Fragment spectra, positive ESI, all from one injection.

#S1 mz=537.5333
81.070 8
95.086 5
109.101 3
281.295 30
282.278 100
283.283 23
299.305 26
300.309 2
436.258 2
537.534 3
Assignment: Main product ions: 299.305 C18H39N2O+, 282.278 C18H36NO+, 281.295 C18H37N2+, 81.070 C6H9+. [M+H]+ of C34H68N2O2; a weak lead is N-[2-(hexadecanoylamino)ethyl]hexadecanamide, CCCCCCCCCCCCCCCC(=O)NCCNC(=O)CCCCCCCCCCCCCCC or something close to it. Likely class: Fatty Acyls. Confidence 0.67. Elutes at 5.8 min.
Structure candidates for C34H68N2O2 [M+H]+, most likely first: N-[2-(hexadecanoylamino)ethyl]hexadecanamide, CCCCCCCCCCCCCCCC(=O)NCCNC(=O)CCCCCCCCCCCCCCC (67%); none of these (33%)

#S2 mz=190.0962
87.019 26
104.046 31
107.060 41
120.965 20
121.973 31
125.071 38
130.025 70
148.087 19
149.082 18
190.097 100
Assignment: Losses from the precursor: C2H2O to 148.087. Ion C10H12N3O+, likely [M+H]+ of C10H11N3O; structure open. Some main peaks are unassigned, so the spectrum may be mixed. Elutes at 5.9 min.

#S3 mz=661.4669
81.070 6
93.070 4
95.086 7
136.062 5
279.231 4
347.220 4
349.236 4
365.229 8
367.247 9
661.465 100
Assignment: Ion formula probably C37H66NaO8+. This ion alone may not settle the call. Confidence 0.71. Elutes at 5.6 min.

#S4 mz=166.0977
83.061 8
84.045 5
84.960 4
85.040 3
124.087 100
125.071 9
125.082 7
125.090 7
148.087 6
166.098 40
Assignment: Losses from the precursor: C2H2O to 124.087. Peaks explained: 125.071 C6H9N2O+, 124.087 C6H10N3+. Ion C8H12N3O+, likely [M+H]+ of C8H11N3O; structure open. Confidence 0.89. Elutes at 5.3 min.
Structure candidates for C8H11N3O [M+H]+, most likely first: N-(2,5-dimethylpyrimidin-4-yl)acetamide, CC(=O)Nc1nc(C)ncc1C (in silico) (9%); CC(=O)Nc1cnc(C)nc1C (in silico) (4%); CC(=O)Nc1nc(C)cnc1C (in silico) (4%); none of these (83%)

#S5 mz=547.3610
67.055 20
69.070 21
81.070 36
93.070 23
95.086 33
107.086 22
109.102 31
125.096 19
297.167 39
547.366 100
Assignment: Small ions: 109.102 C8H13+, 95.086 C7H11+, 81.070 C6H9+. Candidate ion formulas, none certain: C27H51N2O9+ (score 0.20, explains 100%); C30H52NaO7+ (score 0.09, explains 100%). Elutes at 5.3 min.

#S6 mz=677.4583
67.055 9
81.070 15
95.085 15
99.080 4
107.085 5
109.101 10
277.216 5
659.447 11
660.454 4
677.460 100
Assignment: Losses from the precursor: H2O to 659.447. Small ions: 109.101 C8H13+, 95.085 C7H11+, 81.070 C6H9+. Candidate ion formulas, none certain: C34H65N2O11+ (score 0.24, explains 96%). Elutes at 5.5 min.

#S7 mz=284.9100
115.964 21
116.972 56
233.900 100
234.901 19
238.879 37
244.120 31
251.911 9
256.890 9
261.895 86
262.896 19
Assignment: Likely inorganic or metal-containing ion. Confidence 0.80. Elutes at 5.8 min.

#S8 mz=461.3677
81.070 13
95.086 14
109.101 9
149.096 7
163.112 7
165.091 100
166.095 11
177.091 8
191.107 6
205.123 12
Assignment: Small ions: 109.101 C8H13+, 95.086 C7H11+, 81.070 C6H9+. Elutes at 5.5 min.

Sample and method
Sample origin: Mus musculus
Mass spectrometer: Q Exactive
Preparation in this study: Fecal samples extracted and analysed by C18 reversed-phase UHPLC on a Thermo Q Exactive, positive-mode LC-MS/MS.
Treatment: sleep disruption
Time: before sleep disruption
Latitude and longitude as deposited: 42.06 N, 87.67 W
Material: feces
Method: C18 RP UHPLC, Q Exactive, positive mode
Medium: regular chow diet
Strain: C57BL/6N
Dataset: ONR MouseStudy
